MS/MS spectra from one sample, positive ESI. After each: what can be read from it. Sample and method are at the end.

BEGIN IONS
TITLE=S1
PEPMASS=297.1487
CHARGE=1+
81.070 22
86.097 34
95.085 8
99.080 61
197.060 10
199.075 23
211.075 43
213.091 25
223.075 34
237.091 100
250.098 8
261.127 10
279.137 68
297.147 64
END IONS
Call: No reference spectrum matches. Formula: undetermined. Neutral losses: H2O to 279.137, 2 H2O to 261.127. Low-mass fragments fit 99.080 C6H11O+, 95.085 C7H11+, 86.097 C5H12N+, 81.070 C6H9+. It comes off at 4.1 min.

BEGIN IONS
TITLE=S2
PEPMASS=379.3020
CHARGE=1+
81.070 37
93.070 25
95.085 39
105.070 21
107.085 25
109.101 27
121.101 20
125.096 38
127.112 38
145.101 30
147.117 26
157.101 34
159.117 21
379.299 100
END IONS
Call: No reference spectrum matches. Formula: undetermined. Low-mass fragments fit 159.117 C12H15+, 157.101 C12H13+, 147.117 C11H15+, 145.101 C11H13+, 127.112 C8H15O+, 125.096 C8H13O+, 121.101 C9H13+, 109.101 C8H13+, 107.085 C8H11+, 105.070 C8H9+, 95.085 C7H11+, 93.070 C7H9+, 81.070 C6H9+. It comes off at 4.1 min.

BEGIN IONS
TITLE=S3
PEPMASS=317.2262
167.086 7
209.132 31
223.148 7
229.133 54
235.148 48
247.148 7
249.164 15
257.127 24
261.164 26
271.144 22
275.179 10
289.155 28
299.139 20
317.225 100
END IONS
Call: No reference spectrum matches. Formula: undetermined. Neutral losses: C3H6 to 275.179, C4H8 to 261.164, C5H8 to 249.164. Low-mass fragments fit 167.086 C13H11+. It comes off at 4.3 min.

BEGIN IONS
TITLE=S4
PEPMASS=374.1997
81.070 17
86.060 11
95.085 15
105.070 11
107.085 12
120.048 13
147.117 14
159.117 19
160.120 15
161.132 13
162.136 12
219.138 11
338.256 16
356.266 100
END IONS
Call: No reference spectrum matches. Formula: undetermined. Low-mass fragments fit 161.132 C12H17+, 159.117 C12H15+, 147.117 C11H15+, 107.085 C8H11+, 105.070 C8H9+, 95.085 C7H11+, 86.060 C4H8NO+, 81.070 C6H9+. It comes off at 4.5 min.

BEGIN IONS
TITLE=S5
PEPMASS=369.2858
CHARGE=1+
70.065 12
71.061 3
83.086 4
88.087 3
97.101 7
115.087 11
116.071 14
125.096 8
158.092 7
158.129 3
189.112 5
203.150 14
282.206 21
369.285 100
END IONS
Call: Probably FA 13:1 amide of arginine, C19H36N4O3, as [M+H]+. Estimated probability 0.76. It comes off at 4.4 min.
Peak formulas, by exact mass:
70.065 C4H8N+
71.061 C3H7N2+
83.086 C6H11+
88.087 C3H10N3+
97.101 C7H13+
115.087 C5H11N2O+
116.071 C5H10NO2+
125.096 C8H13O+
158.092 C6H12N3O2+
158.129 C7H16N3O+
203.150 C8H19N4O2+ loss of C11H18O
282.206 C16H28NO3+ loss of C3H9N3
369.285 precursor

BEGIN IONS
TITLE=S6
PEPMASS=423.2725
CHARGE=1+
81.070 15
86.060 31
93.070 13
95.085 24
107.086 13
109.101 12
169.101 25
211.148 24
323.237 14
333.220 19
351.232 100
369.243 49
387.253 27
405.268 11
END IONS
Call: Ion C24H39O6+, likely [M+H]+ of C24H38O6; structure open. Likely class: Steroids and steroid derivatives. Estimated probability 0.81. It comes off at 4.3 min.
Peak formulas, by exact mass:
81.070 C6H9+
93.070 C7H9+
95.085 C7H11+
107.086 C8H11+
109.101 C8H13+
169.101 C13H13+
211.148 C16H19+
323.237 C23H31O+ loss of CH8O5
351.232 C24H31O2+ loss of H8O4
369.243 C24H33O3+ loss of 3 H2O
387.253 C24H35O4+ loss of 2 H2O

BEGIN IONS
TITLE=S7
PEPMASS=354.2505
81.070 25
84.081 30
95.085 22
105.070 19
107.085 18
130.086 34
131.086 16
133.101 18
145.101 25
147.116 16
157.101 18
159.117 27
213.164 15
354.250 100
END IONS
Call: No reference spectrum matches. Formula: undetermined. Low-mass fragments fit 159.117 C12H15+, 157.101 C12H13+, 147.116 C11H15+, 145.101 C11H13+, 133.101 C10H13+, 131.086 C10H11+, 130.086 C6H12NO2+, 107.085 C8H11+, 105.070 C8H9+, 95.085 C7H11+, 84.081 C5H10N+, 81.070 C6H9+. It comes off at 4.3 min.

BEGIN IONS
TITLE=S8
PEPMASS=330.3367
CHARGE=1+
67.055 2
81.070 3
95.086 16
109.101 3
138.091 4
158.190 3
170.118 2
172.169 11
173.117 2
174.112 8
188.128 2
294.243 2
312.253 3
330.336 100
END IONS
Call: Best ion formula, uncertain: C20H44NO2+. Estimated probability 0.79. It comes off at 4.5 min.
Peak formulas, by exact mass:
67.055 C5H7+
81.070 C6H9+
95.086 C7H11+
109.101 C8H13+
158.190 C10H24N+ loss of C10H20O2
172.169 C10H22NO+ loss of C10H22O
330.336 precursor

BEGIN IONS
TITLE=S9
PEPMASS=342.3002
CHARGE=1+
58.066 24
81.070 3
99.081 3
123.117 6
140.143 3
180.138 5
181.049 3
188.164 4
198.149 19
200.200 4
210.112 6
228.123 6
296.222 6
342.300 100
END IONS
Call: Best ion formula, uncertain: C20H40NO3+. Estimated probability 0.84. It comes off at 3.8 min.
Peak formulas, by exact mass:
58.066 C3H8N+
81.070 C6H9+
99.081 C6H11O+
123.117 C9H15+
140.143 C9H18N+
180.138 C11H18NO+ loss of C9H22O2
188.164 C10H22NO2+ loss of C10H18O
198.149 C11H20NO2+ loss of C9H20O
200.200 C12H26NO+ loss of C8H14O2
342.300 precursor

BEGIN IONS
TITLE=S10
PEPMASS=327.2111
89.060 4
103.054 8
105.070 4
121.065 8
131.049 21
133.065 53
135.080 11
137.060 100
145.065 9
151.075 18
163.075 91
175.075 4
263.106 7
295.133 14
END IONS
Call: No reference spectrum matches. Formula: undetermined. Low-mass fragments fit 135.080 C9H11O+, 121.065 C8H9O+, 103.054 C8H7+. It comes off at 3.1 min.

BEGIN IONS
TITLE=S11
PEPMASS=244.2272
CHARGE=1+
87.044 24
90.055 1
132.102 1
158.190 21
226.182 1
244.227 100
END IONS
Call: [M]+ of C14H30NO2, probably 3-carboxypropyl-dimethyl-octylazanium, CCCCCCCC[N+](C)(C)CCCC(=O)O. Estimated probability 0.78. It comes off at 3.7 min.
Peak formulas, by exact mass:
87.044 C4H7O2+ (piece *CCCC(=O)O)
132.102 C6H14NO2+ loss of C8H16
158.190 C10H24N+ loss of C4H6O2
244.227 precursor
Structure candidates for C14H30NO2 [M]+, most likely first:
78% 3-carboxypropyl-dimethyl-octylazanium, CCCCCCCC[N+](C)(C)CCCC(=O)O
22% other

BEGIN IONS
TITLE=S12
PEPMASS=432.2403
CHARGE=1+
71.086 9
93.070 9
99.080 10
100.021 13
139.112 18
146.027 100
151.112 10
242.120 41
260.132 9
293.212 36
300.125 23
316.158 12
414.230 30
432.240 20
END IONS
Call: Ion C21H38NO6S+, likely [M+H]+ of C21H37NO6S; structure open. A better scan would help confirm this. Estimated probability 0.81. It comes off at 4.3 min.
Peak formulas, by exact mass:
71.086 C5H11+
93.070 C7H9+
99.080 C6H11O+
100.021 C4H6NS+
139.112 C9H15O+
146.027 C5H8NO2S+
151.112 C10H15O+
242.120 C12H20NO2S+ loss of C9H18O4
260.132 C12H22NO3S+ loss of C9H16O3
293.212 C18H29O3+ loss of C3H9NO3S
316.158 C15H26NO4S+ loss of C6H12O2
414.230 C21H36NO5S+ loss of H2O
432.240 precursor
Structure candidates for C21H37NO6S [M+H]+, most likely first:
10% CCCCCC(O)C(C=CC(=O)CCCCCCCC(=O)O)SCC(N)C(=O)O (in silico)
6% CCCCCC1OC1C(CC(=O)CCCCCCCC(=O)O)SCC(N)C(=O)O (in silico)
84% other

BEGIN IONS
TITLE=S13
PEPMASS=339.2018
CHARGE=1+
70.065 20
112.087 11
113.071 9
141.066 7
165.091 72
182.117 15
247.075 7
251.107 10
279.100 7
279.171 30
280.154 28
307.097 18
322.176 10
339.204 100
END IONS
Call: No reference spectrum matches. Tentative formulas, best first: C16H27N4O4+ (score 0.71, explains 74%). Top candidate: [M+H]+ of C16H26N4O4. Under C16H27N4O4+: fragments: 322.176 C16H24N3O4+, 280.154 C15H22NO4+, 279.171 C15H23N2O3+, 182.117 C10H16NO2+, 165.091 C10H13O2+, 141.066 C6H9N2O2+, 113.071 C5H9N2O+, 112.087 C5H10N3+, 70.065 C4H8N+. Neutral losses: NH3 to 322.176. It comes off at 3.8 min.

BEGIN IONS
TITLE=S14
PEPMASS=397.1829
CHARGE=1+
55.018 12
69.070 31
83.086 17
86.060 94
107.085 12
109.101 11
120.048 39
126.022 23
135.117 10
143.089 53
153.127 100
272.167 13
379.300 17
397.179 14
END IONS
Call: Best ion formula, uncertain: C18H30NaO8+. This spectrum alone may not be enough to confirm it. It comes off at 4.0 min.

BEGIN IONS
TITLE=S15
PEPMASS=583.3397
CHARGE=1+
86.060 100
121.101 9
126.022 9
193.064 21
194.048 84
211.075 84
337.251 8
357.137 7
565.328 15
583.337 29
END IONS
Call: Best ion formula, uncertain: C28H52N2NaO7S+. Another ion of the same compound would help confirm this. Estimated probability 0.64. It comes off at 4.3 min.
Peak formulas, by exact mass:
86.060 C4H8NO+
121.101 C9H13+
126.022 C2H8NO3S+
194.048 C6H12NO4S+
357.137 C17H25O6S+
565.328 C28H50N2NaO6S+ loss of H2O
583.337 precursor

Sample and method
Source given for the study: environmental samples
Mass spectrometer: Q Exactive
Method: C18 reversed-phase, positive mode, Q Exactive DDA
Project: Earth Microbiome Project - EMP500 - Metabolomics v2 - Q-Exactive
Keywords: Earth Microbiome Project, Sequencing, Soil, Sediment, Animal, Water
